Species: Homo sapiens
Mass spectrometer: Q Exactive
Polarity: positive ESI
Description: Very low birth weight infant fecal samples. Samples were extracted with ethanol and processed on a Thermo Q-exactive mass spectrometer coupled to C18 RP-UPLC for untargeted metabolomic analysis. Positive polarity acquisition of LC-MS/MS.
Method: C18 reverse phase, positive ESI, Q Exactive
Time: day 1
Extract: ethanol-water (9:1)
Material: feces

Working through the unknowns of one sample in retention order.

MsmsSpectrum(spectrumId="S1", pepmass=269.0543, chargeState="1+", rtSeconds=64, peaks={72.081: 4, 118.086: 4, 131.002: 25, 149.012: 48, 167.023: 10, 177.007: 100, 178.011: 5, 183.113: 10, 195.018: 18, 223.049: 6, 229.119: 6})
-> Reads as metal adduct ion. Estimated probability 0.77.

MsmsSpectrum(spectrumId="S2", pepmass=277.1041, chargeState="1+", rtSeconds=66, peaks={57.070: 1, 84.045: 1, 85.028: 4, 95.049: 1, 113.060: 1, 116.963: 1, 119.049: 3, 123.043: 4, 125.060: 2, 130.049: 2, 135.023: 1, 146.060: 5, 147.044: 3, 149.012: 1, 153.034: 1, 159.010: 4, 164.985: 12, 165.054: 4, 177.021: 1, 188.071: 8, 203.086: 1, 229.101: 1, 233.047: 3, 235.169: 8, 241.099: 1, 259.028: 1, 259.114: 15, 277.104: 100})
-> Ion formula probably C10H22KO6+. This ion alone may not settle the call.

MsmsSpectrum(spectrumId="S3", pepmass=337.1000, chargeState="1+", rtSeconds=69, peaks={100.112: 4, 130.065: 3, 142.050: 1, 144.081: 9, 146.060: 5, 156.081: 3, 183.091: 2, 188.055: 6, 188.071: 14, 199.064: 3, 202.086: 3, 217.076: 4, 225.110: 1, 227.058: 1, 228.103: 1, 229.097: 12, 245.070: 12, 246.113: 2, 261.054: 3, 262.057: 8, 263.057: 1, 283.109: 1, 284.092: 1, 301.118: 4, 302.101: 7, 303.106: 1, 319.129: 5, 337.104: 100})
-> Small ions: 156.081 C11H10N+, 144.081 C10H10N+, 142.050 C6H8NO3+, 130.065 C9H8N+, 100.112 C6H14N+. No formula scored well. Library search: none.

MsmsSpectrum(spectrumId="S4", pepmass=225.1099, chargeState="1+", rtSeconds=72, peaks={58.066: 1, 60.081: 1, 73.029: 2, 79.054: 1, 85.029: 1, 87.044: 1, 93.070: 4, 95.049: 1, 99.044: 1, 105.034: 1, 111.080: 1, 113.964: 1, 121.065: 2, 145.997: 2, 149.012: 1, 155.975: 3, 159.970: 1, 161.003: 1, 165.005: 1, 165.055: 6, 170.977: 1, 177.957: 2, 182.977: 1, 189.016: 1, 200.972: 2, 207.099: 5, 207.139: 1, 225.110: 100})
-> Precursor loses H2O to 207.099. Ion formula probably C10H18NaO4+. A better scan would help confirm this.

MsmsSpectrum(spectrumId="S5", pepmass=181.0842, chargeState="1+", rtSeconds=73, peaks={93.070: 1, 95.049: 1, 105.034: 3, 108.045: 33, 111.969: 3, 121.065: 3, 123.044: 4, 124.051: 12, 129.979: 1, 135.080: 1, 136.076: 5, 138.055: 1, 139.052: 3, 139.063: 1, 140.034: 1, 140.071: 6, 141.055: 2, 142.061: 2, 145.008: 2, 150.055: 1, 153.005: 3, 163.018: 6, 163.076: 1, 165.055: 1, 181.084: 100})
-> Ion formula probably C8H14NaO3+. A better scan would help confirm this.

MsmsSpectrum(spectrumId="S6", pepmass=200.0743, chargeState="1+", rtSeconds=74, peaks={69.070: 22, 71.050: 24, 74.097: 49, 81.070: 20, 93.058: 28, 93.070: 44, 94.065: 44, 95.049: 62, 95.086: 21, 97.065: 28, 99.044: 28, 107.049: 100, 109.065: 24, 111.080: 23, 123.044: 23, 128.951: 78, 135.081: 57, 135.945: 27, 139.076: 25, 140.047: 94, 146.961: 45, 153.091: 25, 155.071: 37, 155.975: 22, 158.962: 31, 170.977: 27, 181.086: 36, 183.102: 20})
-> Small ions: 95.086 C7H11+, 94.065 C6H8N+, 93.070 C7H9+, 81.070 C6H9+, 74.097 C4H12N+, 69.070 C5H9+. No formula scored well. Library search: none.

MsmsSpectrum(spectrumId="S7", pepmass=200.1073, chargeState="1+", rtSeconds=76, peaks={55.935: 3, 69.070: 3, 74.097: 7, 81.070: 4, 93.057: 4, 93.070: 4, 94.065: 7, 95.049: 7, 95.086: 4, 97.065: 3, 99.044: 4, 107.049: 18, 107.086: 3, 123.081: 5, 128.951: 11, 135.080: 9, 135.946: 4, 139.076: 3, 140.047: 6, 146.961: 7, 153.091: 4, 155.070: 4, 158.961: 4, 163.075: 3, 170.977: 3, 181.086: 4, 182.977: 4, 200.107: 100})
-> Fragment formulas: 135.080 C9H11O+, 107.049 C7H7O+, 95.049 C6H7O+, 94.065 C6H8N+. Likely formula C13H13NO ([M+H]+, ion C13H14NO+).

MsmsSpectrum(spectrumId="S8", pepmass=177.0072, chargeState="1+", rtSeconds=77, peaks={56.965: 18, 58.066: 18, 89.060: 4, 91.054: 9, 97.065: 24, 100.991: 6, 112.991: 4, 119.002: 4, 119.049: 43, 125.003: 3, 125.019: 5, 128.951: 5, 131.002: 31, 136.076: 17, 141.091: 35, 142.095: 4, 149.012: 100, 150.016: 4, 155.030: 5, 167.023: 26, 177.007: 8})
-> Probably not a sample metabolite as such: calcium adduct ion, CaC4H9O5+. Estimated probability 0.87.

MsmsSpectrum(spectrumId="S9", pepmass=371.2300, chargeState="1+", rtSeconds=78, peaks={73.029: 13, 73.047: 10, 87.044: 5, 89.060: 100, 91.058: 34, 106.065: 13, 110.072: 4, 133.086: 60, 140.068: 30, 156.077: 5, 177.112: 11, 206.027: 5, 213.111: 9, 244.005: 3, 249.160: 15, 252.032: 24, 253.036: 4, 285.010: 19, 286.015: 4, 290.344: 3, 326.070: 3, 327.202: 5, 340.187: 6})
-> Assigned ions: 327.202 C14H31O8+, 177.112 C8H17O4+, 133.086 C6H13O3+, 89.060 C4H9O2+, 87.044 C4H7O2+, 73.029 C3H5O2+. Likely Octaethylene glycol, OCCOCCOCCOCCOCCOCCOCCOCCO or a close isomer (C16H34O9, [M+H]+). Likely class: Organooxygen compounds. Estimated probability 0.84.
Ranked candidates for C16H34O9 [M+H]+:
Octaethylene glycol, OCCOCCOCCOCCOCCOCCOCCOCCO 0.49
not listed 0.51

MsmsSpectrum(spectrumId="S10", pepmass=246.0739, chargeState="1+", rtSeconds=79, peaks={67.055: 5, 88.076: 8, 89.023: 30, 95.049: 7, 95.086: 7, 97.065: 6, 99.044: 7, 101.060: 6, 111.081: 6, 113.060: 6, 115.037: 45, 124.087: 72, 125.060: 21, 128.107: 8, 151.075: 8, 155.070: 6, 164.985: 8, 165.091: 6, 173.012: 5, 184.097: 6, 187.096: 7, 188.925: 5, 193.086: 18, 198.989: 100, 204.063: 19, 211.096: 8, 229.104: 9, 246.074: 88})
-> Precursor loses C2H2O to 204.063. Ion formula probably C11H13NNaO4+. A better scan would help confirm this.

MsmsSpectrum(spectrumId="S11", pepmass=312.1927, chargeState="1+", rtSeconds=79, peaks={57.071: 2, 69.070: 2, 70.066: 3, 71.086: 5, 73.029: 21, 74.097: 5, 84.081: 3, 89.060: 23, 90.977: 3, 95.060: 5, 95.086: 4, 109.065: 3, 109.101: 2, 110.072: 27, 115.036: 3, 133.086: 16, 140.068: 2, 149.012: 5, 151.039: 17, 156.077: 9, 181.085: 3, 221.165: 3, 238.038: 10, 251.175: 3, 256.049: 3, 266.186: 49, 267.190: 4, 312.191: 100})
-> Precursor loses CH2O2 to 266.186. Main product ions: 266.186 C14H24N3O2+, 110.072 C5H8N3+. Likely formula C15H25N3O4 ([M+H]+, ion C15H26N3O4+). Likely class: Carboxylic acids and derivatives. Estimated probability 0.84.
Ranked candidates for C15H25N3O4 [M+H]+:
CC(C)CCCC(O)CC(=O)NC(Cc1cnc[nH]1)C(=O)O (in silico) 0.05
CCCCCC(O)CCC(=O)NC(Cc1cnc[nH]1)C(=O)O (in silico) 0.05
CCCC(O)CCCCC(=O)NC(Cc1cnc[nH]1)C(=O)O (in silico) 0.03
3-hydroxynonanoyl histidine, CCCCCCC(O)CC(=O)NC(Cc1cnc[nH]1)C(=O)O (in silico) 0.03
CCCCC(O)C(C)CC(=O)NC(Cc1cnc[nH]1)C(=O)O (in silico) 0.03
not listed 0.81

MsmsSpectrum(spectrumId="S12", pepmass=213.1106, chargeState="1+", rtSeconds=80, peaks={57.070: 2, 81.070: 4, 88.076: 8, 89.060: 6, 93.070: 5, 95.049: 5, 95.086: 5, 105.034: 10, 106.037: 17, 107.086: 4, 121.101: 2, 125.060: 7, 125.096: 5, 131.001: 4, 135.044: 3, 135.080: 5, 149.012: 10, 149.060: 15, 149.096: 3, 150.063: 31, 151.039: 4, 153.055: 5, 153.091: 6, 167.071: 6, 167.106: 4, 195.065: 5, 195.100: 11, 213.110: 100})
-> Precursor loses H2O to 195.100, CH2O2 to 167.106. Small ions: 121.101 C9H13+, 107.086 C8H11+, 95.086 C7H11+, 93.070 C7H9+, 89.060 C4H9O2+, 88.076 C4H10NO+, 81.070 C6H9+, 57.070 C4H9+. No formula scored well. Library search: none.

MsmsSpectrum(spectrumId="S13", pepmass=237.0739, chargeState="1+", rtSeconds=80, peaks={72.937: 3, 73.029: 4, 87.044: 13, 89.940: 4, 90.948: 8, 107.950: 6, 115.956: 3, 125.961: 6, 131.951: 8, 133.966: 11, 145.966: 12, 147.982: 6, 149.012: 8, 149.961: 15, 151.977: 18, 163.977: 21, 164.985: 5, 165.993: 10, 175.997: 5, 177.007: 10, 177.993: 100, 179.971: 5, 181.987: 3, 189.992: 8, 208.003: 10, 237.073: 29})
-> Ion formula probably C10H14NaO5+. A better scan would help confirm this. Some main peaks are unassigned, so the spectrum may be mixed.

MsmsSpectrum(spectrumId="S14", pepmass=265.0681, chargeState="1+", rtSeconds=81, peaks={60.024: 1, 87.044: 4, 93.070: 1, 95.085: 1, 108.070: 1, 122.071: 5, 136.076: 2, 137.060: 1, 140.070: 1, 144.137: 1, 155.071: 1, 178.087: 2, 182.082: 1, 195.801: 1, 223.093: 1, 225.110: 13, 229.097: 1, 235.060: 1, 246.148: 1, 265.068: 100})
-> Ion formula probably C11H14NaO6+. A better scan would help confirm this.

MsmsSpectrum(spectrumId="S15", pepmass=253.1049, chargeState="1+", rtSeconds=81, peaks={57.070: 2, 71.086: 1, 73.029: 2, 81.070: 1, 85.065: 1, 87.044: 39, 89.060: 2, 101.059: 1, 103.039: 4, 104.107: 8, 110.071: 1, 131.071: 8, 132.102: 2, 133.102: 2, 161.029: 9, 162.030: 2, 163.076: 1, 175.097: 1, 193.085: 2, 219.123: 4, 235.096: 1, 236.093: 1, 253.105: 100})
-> Assigned ions: 133.102 C10H13+, 131.071 C6H11O3+, 103.039 C4H7O3+, 89.060 C4H9O2+, 87.044 C4H7O2+, 73.029 C3H5O2+. Likely formula C11H18O5 ([M+Na]+, ion C11H18NaO5+). Estimated probability 0.78.

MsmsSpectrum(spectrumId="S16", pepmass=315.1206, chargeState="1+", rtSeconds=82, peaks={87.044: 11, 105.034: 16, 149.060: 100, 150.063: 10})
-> Fragment formulas: 149.060 C9H9O2+, 105.034 C7H5O+. [M+H]+ of C18H18O5, probably Diethylene glycol dibenzoate, O=C(OCCOCCOC(=O)c1ccccc1)c1ccccc1. Estimated probability 0.84.
Ranked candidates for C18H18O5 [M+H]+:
Diethylene glycol dibenzoate, O=C(OCCOCCOC(=O)c1ccccc1)c1ccccc1 0.84
not listed 0.16

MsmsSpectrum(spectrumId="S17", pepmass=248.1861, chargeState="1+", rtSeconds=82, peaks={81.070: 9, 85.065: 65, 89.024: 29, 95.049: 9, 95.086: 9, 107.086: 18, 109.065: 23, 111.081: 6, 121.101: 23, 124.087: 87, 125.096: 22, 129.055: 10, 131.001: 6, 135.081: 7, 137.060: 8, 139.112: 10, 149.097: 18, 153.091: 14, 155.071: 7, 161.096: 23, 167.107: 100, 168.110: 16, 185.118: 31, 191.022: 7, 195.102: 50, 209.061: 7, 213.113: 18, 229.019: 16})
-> Fragment formulas: 167.107 C10H15O2+, 85.065 C5H9O+. Likely formula C12H22O4 ([M+NH4]+, ion C12H26NO4+). Estimated probability 0.80.

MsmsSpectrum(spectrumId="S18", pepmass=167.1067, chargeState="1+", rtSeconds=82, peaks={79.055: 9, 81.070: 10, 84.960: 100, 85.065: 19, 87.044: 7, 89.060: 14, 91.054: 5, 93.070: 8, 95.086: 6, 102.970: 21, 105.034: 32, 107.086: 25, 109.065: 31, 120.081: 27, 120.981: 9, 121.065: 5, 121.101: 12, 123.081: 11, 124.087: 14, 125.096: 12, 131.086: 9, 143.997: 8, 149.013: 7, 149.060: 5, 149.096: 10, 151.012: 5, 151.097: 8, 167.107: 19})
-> Precursor loses C2H2O to 125.096, CH2O2 to 121.101, C2H4O2 to 107.086, C6H6 to 89.060. Small ions: 121.101 C9H13+, 120.081 C8H10N+, 107.086 C8H11+, 93.070 C7H9+, 89.060 C4H9O2+, 87.044 C4H7O2+, 81.070 C6H9+, 79.055 C6H7+. No formula scored well. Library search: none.

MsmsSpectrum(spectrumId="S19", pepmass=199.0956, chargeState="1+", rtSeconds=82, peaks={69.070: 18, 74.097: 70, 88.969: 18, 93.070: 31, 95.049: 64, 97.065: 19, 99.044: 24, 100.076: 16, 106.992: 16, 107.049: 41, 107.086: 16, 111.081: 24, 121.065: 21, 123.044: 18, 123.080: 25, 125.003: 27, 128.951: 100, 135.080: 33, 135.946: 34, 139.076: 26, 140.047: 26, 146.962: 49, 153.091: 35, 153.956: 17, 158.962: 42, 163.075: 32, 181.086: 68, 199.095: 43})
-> Precursor loses H2O to 181.086, 2 H2O to 163.075, CH2O2 to 153.091, CH2O2 + H2O to 135.080. Likely formula C10H14O4 ([M+H]+, ion C10H15O4+). A better scan would help confirm this. Estimated probability 0.88.
Ranked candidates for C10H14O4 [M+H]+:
1-(2-methyl-5-oxooxolan-2-yl)pentane-1,4-dione, CC(=O)CCC(=O)C1(C)CCC(=O)O1 0.32
2-(3-carboxy-2-hydroxypropyl)-3-methyl-2-cyclopentenone, CC1=C(CC(O)CC(=O)O)C(=O)CC1 0.05
Stagonolide d, CC1OC(=O)CCC(O)C=CC2OC12 0.04
not listed 0.59
